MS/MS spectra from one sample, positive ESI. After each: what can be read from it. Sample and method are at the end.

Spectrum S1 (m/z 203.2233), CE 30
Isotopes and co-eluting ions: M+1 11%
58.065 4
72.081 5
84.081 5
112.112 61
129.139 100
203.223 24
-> Assigned ions: 129.139 C7H17N2+, 84.081 C5H10N+, 72.081 C4H10N+. Ion C10H27N4+, likely [M+H]+ of C10H26N4; structure open. Likely class: Organonitrogen compounds. Observed at 401 s.
Candidates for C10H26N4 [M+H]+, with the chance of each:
- Spermine, NCCCNCCCCNCCCN: 30%
- not listed: 70%

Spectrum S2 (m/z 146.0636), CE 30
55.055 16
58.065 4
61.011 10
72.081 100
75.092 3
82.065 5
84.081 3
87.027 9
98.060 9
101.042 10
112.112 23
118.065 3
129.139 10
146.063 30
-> Fragment formulas: 101.042 C5H9S+, 72.081 C4H10N+, 61.011 C2H5S+, 55.055 C4H7+. Tentatively 5-methylsulfinylpentyl nitrile, C[S+]([O-])CCCCC#N or a related isomer (C6H11NOS, [M+H]+). Likely class: Sulfoxides. The spectrum may be mixed. Observed at 400 s.
Candidates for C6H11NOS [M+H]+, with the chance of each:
- 5-methylsulfinylpentyl nitrile, C[S+]([O-])CCCCC#N: 38%
- not listed: 62%

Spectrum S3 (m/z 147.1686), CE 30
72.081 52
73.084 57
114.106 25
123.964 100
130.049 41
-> Composition C7H20N3+; not identified further. The selected precursor is its M+1 isotope peak. The spectrum may be mixed. Observed at 403 s.

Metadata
Source: Arabidopsis thaliana
Instrument: Thermo Q Exactive HF hybrid Orbitrap
Sample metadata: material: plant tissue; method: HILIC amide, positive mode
Dataset: Arabidopsis Nit1 knockout metabolomics
